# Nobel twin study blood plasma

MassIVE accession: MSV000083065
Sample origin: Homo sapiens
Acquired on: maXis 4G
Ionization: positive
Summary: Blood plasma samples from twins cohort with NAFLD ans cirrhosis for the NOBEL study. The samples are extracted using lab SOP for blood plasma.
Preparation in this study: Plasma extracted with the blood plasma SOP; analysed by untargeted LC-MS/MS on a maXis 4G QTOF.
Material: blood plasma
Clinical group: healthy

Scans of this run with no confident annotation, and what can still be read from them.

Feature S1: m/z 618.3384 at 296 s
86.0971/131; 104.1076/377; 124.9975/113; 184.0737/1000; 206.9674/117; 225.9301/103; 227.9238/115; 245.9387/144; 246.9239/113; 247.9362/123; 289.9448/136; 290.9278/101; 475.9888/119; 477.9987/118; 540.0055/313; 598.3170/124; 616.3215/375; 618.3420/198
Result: Ion formula probably C28H54NNaO10P+.

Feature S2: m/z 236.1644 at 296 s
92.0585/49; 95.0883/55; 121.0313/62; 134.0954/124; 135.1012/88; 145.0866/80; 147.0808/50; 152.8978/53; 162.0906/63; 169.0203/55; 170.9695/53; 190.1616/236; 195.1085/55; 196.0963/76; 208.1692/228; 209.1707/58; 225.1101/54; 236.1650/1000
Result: Ion formula probably C14H22NO2+.

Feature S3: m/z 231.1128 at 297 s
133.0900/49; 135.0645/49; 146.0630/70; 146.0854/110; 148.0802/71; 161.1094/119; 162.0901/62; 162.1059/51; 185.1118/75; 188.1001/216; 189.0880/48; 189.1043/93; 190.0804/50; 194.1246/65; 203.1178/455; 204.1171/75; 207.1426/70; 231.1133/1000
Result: The ion is C13H15N2O2+.

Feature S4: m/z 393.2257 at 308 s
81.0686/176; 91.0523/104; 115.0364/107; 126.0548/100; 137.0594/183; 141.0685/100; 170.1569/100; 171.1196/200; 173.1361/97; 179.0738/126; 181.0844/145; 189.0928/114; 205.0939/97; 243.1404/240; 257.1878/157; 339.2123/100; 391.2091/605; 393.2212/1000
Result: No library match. Formula: undetermined. Fragments with one fitting formula: 126.0548 C6H8NO2+.

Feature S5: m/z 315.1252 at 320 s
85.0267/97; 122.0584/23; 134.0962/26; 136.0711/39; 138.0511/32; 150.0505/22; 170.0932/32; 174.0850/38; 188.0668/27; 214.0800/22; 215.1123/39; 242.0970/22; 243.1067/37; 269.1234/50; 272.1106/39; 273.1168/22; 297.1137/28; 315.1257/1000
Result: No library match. Formula: undetermined. Precursor loses H2O to 297.1137. Fragments with one fitting formula: 134.0962 C9H12N+.

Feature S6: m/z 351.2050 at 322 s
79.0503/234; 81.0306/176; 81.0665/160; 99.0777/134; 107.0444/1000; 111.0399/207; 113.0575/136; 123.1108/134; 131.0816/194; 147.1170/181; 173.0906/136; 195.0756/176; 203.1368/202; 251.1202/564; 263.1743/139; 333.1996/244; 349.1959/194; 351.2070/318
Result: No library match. Formula: undetermined. Fragments with one fitting formula: 147.1170 C11H15+, 131.0816 C5H11N2O2+.

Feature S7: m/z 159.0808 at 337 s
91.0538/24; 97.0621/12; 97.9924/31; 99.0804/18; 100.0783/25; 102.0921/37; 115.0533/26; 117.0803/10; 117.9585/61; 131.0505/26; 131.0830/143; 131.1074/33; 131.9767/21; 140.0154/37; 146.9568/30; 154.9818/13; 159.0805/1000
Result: Likely formula C11H10O ([M+H]+, ion C11H11O+).

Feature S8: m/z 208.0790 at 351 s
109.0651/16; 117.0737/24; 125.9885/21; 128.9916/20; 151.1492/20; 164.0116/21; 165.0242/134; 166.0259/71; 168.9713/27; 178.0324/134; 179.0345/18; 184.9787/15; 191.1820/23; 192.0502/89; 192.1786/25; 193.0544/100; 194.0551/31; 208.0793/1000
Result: Ion formula probably C11H14NOS+. The call may need more than this one scan.

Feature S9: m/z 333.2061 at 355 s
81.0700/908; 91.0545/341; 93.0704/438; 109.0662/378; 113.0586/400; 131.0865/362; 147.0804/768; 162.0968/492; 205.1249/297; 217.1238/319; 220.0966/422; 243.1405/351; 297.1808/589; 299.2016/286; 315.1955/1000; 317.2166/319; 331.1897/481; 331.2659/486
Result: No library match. Tentative formulas, best first: C20H29O4+, score 0.92. If right, neutral C20H28O4, [M+H]+. Under C20H29O4+: peaks explained: 315.1955 C20H27O3+, 147.0804 C10H11O+, 131.0865 C10H11+, 93.0704 C7H9+, 91.0545 C7H7+, 81.0700 C6H9+. Precursor loses H2O to 315.1955.

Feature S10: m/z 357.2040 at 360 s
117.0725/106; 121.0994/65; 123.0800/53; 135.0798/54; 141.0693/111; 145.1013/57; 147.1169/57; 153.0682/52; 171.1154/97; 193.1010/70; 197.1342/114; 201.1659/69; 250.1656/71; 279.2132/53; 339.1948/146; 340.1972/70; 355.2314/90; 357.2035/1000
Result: Likely formula C20H30O4 ([M+Na]+, ion C20H30NaO4+).

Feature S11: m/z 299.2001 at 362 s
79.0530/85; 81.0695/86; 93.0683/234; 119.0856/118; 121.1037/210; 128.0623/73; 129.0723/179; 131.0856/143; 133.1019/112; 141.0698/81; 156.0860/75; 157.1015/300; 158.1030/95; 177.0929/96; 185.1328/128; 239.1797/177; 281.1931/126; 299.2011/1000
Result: Ion formula probably C20H27O2+.

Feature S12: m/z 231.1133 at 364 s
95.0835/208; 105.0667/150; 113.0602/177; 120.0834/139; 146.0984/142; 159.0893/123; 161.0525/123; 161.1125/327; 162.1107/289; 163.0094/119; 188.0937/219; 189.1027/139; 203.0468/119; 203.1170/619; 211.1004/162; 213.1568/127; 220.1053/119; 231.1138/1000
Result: Likely formula C13H14N2O2 ([M+H]+, ion C13H15N2O2+).

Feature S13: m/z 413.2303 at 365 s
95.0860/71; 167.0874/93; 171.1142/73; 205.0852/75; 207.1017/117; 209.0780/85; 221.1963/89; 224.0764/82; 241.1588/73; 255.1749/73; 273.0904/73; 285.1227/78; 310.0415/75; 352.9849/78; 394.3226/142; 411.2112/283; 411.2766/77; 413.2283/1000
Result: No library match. Formula: undetermined. Fragments with one fitting formula: 95.0860 C7H11+.

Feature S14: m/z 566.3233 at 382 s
86.0987/97; 104.1068/290 (C5H14NO+); 105.1127/50; 124.9997/86 (C2H6O4P+); 184.0732/1000 (C5H15NO4P+); 185.0535/70; 185.0772/221; 186.0773/131; 251.1198/89; 275.2762/39; 279.1228/39; 509.7508/41; 544.3476/50; 545.2811/49; 545.3441/430; 546.3528/160; 550.3011/41; 566.3245/143
Result: Ion formula probably C30H49NO7P+. Another ion of the same compound would help confirm this.

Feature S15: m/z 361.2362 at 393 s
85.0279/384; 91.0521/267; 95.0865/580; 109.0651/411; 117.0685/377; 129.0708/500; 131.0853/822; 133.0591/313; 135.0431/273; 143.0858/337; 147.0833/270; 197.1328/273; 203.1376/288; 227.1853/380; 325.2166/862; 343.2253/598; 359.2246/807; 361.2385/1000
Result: Ion formula probably C22H33O4+. Another ion of the same compound would help confirm this.
